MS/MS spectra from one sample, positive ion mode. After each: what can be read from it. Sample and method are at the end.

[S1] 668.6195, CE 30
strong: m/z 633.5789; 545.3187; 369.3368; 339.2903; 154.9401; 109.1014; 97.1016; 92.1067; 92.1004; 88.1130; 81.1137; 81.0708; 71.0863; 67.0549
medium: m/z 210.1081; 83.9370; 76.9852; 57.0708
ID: Tentative composition C41H82NO5+. tR 3.3 min.

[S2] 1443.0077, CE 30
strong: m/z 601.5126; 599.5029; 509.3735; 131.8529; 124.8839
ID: Tentative composition C79H146NO17P2+. Much of the strong signal is not assigned to this ion. tR 3.2 min.

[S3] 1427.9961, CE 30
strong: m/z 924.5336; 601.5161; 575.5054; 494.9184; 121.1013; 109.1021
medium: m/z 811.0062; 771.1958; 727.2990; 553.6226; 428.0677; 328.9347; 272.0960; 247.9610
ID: Composition C79H145O17P2+; not identified further. Another ion of the same compound would help confirm this. Much of the strong signal is not assigned to this ion. tR 3.2 min.

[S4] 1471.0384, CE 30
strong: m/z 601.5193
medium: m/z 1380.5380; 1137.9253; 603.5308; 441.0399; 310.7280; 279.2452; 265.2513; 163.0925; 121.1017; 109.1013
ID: Tentative composition C81H150NO17P2+. Much of the strong signal is not assigned to this ion. tR 3.2 min.

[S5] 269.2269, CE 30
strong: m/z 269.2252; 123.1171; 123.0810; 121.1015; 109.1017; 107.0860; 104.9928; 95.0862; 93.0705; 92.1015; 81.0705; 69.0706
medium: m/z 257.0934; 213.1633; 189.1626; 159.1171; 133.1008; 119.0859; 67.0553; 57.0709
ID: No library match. No formula scored well. Small ions: 123.1171 C9H15+, 121.1015 C9H13+, 119.0859 C9H11+, 109.1017 C8H13+, 107.0860 C8H11+, 95.0862 C7H11+, 93.0705 C7H9+, 81.0705 C6H9+, 69.0706 C5H9+, 67.0553 C5H7+, 57.0709 C4H9+. The spectrum may be mixed. tR 3.3 min.

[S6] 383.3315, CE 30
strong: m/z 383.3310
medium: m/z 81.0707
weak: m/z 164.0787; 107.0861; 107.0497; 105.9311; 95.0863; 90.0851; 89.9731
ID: C27H43O+; most likely C27H42O as [M+H]+. No structure assigned. Class: Steroids and steroid derivatives. tR 3.4 min.
Candidates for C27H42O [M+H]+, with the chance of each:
3,5-cholestadien-7-one, CC(C)CCCC(C)C1CCC2C3C(=O)C=C4C=CCCC4(C)C3CCC12C: 16%
CC(C)CCCC(C)C1CCC2C3=CC(=O)C45CC4CCC5(C)C3CCC21C: 8%
CC(C)CCCC(C)C1CCC2C3=CC=C4CC(=O)CCC4(C)C3CCC21C: 7%
CC(C)CCCC(C)C1CCC2C3=CC(=O)C4CC=CCC4(C)C3CCC21C: 5%
CC(C)CCCC(C)C1CCC2C3C(C=O)=C4C=CCCC4(C)C3CCC12C: 4%
other: 60%
Fragment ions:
383.3310 C27H43O+ (precursor)
107.0861 C8H11+
107.0497 C7H7O+
95.0863 C7H11+
81.0707 C6H9+

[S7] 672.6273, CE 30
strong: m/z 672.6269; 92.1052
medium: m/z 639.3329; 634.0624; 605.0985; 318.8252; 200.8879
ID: Composition C42H83NNaO3+; not identified further. Another ion of the same compound would help confirm this. Much of the strong signal is not assigned to this ion. tR 3.3 min.

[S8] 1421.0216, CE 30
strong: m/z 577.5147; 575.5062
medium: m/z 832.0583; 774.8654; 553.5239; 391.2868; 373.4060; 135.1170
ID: Tentative composition C77H148NO17P2+. Much of the strong signal is not assigned to this ion. tR 3.3 min.

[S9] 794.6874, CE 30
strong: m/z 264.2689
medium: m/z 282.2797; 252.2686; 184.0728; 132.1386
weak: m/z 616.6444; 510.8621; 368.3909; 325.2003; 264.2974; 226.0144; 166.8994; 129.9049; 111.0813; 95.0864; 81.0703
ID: Tentative composition C48H92NO7+. Another ion of the same compound would help confirm this. tR 3.3 min.

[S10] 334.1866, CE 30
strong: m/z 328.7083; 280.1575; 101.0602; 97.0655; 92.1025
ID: Tentative composition C15H28NO7+. This scan alone may not settle the call. tR 3.4 min.

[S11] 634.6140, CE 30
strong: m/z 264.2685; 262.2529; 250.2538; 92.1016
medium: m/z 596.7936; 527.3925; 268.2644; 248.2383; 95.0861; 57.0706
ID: Tentative composition C41H80NO3+. This spectrum alone may not be enough to confirm it. tR 3.2 min.

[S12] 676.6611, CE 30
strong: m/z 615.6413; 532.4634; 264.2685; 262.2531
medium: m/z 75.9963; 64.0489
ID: Tentative composition C44H86NO3+. tR 3.3 min.

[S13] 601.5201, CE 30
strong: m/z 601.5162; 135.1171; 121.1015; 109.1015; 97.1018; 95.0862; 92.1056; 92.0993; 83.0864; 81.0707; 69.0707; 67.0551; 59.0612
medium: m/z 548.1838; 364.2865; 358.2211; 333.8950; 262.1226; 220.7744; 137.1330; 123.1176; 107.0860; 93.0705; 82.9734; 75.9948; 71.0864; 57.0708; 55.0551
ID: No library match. No formula scored well. Small ions: 137.1330 C10H17+, 135.1171 C10H15+, 123.1176 C9H15+, 121.1015 C9H13+, 109.1015 C8H13+, 107.0860 C8H11+, 97.1018 C7H13+, 95.0862 C7H11+, 93.0705 C7H9+, 83.0864 C6H11+, 81.0707 C6H9+, 71.0864 C5H11+, 69.0707 C5H9+, 67.0551 C5H7+, 59.0612 C2H7N2+, 57.0708 C4H9+, 55.0551 C4H7+. tR 3.2 min.

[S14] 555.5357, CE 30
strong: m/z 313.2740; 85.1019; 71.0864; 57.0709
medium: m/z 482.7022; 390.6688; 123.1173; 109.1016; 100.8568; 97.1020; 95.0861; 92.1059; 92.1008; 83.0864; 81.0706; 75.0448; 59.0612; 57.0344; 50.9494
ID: Composition C35H71O4+; not identified further. Class: Glycerolipids. tR 3.2 min.
Fragment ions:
123.1173 C9H15+
109.1016 C8H13+
97.1020 C7H13+
95.0861 C7H11+
85.1019 C6H13+
83.0864 C6H11+
81.0706 C6H9+
75.0448 C3H7O2+
71.0864 C5H11+
57.0709 C4H9+
57.0344 C3H5O+

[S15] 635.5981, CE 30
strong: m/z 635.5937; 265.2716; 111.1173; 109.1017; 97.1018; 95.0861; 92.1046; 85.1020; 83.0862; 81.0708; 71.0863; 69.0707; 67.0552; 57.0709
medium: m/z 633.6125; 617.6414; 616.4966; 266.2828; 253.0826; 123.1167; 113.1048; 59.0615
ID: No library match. Formula candidates: C41H79O4+ (score 0.81, explains 65%). If right, neutral C41H78O4, [M+H]+. If C41H79O4+: peaks explained: 123.1167 C9H15+, 111.1173 C8H15+, 109.1017 C8H13+, 97.1018 C7H13+, 95.0861 C7H11+, 85.1020 C6H13+, 83.0862 C6H11+, 81.0708 C6H9+, 71.0863 C5H11+, 69.0707 C5H9+, 67.0552 C5H7+, 57.0709 C4H9+. tR 3.4 min.

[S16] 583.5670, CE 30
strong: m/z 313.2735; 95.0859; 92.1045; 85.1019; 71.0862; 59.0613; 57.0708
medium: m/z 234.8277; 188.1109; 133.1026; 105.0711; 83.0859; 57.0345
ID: Composition C37H75O4+; not identified further. tR 3.3 min.
Fragment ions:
133.1026 C10H13+
105.0711 C8H9+
95.0859 C7H11+
85.1019 C6H13+
83.0859 C6H11+
71.0862 C5H11+
57.0708 C4H9+
57.0345 C3H5O+

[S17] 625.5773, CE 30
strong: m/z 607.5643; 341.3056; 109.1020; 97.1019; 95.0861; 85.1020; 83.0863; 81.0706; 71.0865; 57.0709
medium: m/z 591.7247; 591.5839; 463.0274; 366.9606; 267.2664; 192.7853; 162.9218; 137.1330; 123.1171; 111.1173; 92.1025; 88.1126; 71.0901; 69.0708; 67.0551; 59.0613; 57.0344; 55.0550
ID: Tentative composition C39H77O5+. tR 3.3 min.
Fragment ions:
137.1330 C10H17+
123.1171 C9H15+
111.1173 C8H15+
109.1020 C8H13+
97.1019 C7H13+
95.0861 C7H11+
85.1020 C6H13+
83.0863 C6H11+
81.0706 C6H9+
71.0865 C5H11+
69.0708 C5H9+
67.0551 C5H7+
57.0709 C4H9+
57.0344 C3H5O+
55.0550 C4H7+

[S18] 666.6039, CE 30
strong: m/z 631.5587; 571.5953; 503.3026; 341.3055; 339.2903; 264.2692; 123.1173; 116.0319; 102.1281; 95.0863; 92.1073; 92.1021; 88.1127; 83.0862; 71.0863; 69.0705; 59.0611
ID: Tentative composition C41H80NO5+. tR 3.2 min.
Fragment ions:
339.2903 C21H39O3+
264.2692 C18H34N+
123.1173 C9H15+
95.0863 C7H11+
83.0862 C6H11+
71.0863 C5H11+
69.0705 C5H9+

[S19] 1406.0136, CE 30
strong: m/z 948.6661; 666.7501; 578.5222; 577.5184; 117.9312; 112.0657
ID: Tentative composition C77H147O17P2+. Much of the strong signal is not assigned to this ion. tR 3.3 min.

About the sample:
Organism: Homo sapiens
Acquired on: Thermo Q Exactive Orbitrap
Extract: methanol
Strain: A375
Method: positive ion mode, C18 reversed phase
Material: melanoma cells
Run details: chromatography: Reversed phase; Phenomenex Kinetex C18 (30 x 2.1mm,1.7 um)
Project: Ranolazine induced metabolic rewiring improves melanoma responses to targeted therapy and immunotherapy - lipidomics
